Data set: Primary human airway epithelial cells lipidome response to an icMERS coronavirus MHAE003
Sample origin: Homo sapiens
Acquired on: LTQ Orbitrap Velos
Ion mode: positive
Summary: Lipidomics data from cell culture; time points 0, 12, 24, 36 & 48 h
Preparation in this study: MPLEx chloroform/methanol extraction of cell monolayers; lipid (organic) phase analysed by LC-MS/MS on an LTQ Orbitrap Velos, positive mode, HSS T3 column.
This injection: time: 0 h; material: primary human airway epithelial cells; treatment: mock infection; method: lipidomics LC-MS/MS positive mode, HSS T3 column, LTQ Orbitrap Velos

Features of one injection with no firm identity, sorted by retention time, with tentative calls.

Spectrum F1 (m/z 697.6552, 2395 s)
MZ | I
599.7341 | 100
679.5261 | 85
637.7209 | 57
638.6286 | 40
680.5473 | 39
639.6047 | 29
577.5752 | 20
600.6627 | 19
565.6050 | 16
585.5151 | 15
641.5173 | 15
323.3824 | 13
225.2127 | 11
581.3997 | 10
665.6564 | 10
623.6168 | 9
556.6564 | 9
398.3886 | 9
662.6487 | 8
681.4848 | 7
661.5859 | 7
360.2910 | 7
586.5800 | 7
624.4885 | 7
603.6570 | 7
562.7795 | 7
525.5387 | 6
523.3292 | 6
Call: Reads as inorganic or metal-containing ion.

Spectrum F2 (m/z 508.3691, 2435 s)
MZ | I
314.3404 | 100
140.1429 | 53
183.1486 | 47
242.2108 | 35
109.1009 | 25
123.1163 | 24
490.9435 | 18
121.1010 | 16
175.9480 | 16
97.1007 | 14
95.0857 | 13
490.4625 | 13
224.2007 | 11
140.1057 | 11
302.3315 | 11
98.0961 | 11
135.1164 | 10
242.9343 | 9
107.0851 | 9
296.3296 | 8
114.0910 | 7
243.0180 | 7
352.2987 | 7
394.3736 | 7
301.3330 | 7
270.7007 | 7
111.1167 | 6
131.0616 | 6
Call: Low-mass fragments fit 140.1429 C9H18N+, 135.1164 C10H15+, 123.1163 C9H15+, 121.1010 C9H13+, 111.1167 C8H15+, 109.1009 C8H13+, 107.0851 C8H11+, 98.0961 C6H12N+, 97.1007 C7H13+, 95.0857 C7H11+. No formula scored well. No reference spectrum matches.

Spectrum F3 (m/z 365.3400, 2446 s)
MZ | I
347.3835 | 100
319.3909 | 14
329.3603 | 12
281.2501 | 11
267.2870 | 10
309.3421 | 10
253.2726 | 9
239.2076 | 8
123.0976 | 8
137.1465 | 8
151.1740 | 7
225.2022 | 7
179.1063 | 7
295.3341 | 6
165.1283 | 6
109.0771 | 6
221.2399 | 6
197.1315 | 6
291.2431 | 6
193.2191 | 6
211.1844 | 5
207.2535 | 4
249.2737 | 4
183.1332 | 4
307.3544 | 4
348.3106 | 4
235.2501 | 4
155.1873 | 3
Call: Composition C24H45O2+; not identified further. A better scan would help confirm this. Much of the strong signal is not assigned to this ion.

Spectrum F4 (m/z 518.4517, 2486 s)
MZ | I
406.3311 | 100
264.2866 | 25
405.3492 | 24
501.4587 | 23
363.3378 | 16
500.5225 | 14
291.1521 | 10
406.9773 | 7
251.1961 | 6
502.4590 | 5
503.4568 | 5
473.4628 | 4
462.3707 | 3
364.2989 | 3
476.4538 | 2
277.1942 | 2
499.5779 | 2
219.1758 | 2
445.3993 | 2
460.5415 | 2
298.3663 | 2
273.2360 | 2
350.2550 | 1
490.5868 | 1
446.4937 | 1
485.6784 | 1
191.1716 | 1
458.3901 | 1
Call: Tentative formulas, best first: C33H60NO3+ (31% of fragment height). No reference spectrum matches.

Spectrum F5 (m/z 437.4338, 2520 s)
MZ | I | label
381.2915 | 100 | 
109.1011 | 70 | C8H13+
111.1168 | 54 | C8H15+
97.1011 | 53 | C7H13+
123.1167 | 50 | C9H15+
151.1480 | 40 | C11H19+
137.1323 | 33 | C10H17+
95.0855 | 33 | C7H11+
125.1323 | 22 | C9H17+
165.1636 | 14 | C12H21+
191.1790 | 12 | C14H23+
149.1322 | 11 | C11H17+
127.1115 | 11 | C8H15O+
140.1067 | 9 | 
193.1947 | 7 | C14H25+
265.2718 | 7 | 
179.1793 | 6 | C13H23+
139.1477 | 5 | C10H19+
135.1168 | 4 | C10H15+
177.1637 | 4 | C13H21+
264.2688 | 4 | 
121.1009 | 4 | 
163.1478 | 4 | 
233.2257 | 4 | 
205.1942 | 3 | 
207.2098 | 3 | 
325.2283 | 3 | 
235.2415 | 3 | 
Call: Likely formula C29H56O2 ([M+H]+, ion C29H57O2+).

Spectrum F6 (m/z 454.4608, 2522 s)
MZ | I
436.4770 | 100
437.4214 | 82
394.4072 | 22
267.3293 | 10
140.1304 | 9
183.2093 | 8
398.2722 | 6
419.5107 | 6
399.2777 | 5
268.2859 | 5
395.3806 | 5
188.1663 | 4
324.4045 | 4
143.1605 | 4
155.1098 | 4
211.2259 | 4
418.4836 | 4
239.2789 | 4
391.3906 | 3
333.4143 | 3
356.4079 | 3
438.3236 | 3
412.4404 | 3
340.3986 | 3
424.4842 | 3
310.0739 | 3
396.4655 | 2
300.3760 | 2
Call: Tentative composition C29H60NO2+.

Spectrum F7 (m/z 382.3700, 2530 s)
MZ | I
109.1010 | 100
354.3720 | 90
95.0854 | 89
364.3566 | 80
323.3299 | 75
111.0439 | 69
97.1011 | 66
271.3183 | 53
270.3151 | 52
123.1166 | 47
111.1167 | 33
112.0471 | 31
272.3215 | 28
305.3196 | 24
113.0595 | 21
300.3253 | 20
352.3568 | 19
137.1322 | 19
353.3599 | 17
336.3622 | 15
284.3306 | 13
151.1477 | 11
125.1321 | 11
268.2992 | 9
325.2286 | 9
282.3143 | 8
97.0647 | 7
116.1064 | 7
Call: Low-mass fragments fit 151.1477 C11H19+, 137.1322 C10H17+, 125.1321 C9H17+, 123.1166 C9H15+, 111.1167 C8H15+, 109.1010 C8H13+, 97.1011 C7H13+, 95.0854 C7H11+. No formula scored well. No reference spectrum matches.

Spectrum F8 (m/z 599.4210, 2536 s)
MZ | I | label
487.2960 | 100 | C29H44O4P+
543.3583 | 33 | C33H52O4P+ loss of C4H8
431.2334 | 32 | C25H36O4P+
599.4194 | 4 | precursor
375.1715 | 4 | 
314.3405 | 3 | 
286.3098 | 3 | 
337.1922 | 2 | 
269.1298 | 1 | 
310.3101 | 1 | 
Call: Likely formula C37H59O4P ([M+H]+, ion C37H60O4P+).

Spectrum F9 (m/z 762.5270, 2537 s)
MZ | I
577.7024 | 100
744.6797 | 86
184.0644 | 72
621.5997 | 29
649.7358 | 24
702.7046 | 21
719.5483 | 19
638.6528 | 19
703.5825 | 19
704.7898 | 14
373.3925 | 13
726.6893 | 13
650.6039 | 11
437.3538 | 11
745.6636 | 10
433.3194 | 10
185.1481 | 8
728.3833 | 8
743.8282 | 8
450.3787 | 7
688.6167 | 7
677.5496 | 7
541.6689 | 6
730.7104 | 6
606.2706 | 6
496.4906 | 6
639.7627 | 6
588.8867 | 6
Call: Tentative composition C40H77NO10P+. A better scan would help confirm this. Much of the strong signal is not assigned to this ion.

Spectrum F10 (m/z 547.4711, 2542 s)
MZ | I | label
547.4692 | 100 | precursor
308.1963 | 64 | C18H28O4+•
309.1994 | 56 | 
95.0854 | 32 | C7H11+
121.1010 | 32 | C9H13+
135.1166 | 28 | C10H15+
109.1010 | 25 | C8H13+
97.1010 | 18 | C7H13+
123.1166 | 17 | C9H15+
363.1707 | 14 | 
463.3707 | 14 | 
207.1123 | 11 | 
149.1321 | 11 | C11H17+
138.1274 | 11 | 
107.0854 | 11 | C8H11+
111.1167 | 10 | C8H15+
137.1322 | 10 | C10H17+
529.4142 | 10 | 
219.2102 | 9 | C16H27+
93.0697 | 9 | C7H9+
224.1388 | 9 | C13H20O3+•
237.2209 | 8 | C16H29O+
435.3661 | 6 | 
191.1788 | 6 | C14H23+
97.0646 | 6 | C6H9O+
163.1475 | 6 | C12H19+
393.3688 | 5 | 
208.1157 | 5 | 
Call: Tentative composition C35H63O4+.

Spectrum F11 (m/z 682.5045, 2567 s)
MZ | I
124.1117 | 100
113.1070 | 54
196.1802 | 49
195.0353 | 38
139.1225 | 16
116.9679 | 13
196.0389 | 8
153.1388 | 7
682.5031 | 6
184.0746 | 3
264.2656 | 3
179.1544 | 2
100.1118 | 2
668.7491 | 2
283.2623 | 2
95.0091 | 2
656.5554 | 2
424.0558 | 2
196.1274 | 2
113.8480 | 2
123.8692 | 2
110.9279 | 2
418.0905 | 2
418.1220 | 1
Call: Low-mass fragments fit 153.1388 C9H17N2+, 139.1225 C8H15N2+, 124.1117 C8H14N+, 113.1070 C6H13N2+. No formula scored well. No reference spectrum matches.

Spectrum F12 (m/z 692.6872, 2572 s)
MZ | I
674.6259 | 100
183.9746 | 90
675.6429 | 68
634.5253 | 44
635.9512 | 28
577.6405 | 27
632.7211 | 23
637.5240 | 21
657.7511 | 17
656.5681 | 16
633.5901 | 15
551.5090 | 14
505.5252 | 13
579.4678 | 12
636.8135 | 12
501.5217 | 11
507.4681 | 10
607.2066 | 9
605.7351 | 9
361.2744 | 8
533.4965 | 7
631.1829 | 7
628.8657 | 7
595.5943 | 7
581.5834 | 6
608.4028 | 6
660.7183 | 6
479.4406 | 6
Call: Reads as inorganic or metal-containing ion.

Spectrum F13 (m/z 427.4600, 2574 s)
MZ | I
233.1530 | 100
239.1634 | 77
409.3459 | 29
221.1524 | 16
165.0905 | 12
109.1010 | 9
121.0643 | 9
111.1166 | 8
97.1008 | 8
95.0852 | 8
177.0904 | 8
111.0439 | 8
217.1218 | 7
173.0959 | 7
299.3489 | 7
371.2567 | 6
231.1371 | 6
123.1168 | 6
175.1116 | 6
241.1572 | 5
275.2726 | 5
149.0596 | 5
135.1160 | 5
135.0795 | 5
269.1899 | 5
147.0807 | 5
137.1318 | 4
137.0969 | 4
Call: Low-mass fragments fit 123.1168 C9H15+, 111.1166 C8H15+, 109.1010 C8H13+, 97.1008 C7H13+, 95.0852 C7H11+. No formula scored well. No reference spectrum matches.

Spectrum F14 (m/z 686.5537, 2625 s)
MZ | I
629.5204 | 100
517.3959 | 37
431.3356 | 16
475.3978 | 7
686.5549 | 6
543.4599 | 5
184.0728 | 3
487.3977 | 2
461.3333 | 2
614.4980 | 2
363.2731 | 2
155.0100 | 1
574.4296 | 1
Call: Tentative formulas, best first: C39H76NO8+ (96% of fragment height). The first would be C39H75NO8 as [M+H]+. Assuming C39H76NO8+: fragment formulas: 543.4599 C32H63O6+, 475.3978 C27H55O6+, 431.3356 C24H47O6+. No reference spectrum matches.

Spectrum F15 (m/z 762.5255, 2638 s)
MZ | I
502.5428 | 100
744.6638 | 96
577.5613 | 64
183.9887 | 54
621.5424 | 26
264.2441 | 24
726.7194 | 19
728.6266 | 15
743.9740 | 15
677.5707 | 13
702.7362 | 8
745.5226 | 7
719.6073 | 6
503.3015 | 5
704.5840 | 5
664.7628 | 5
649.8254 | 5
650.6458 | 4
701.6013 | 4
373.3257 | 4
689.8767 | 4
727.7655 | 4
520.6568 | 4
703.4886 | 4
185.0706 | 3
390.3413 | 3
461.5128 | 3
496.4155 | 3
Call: Composition C40H77NO10P+; not identified further. A better scan would help confirm this.
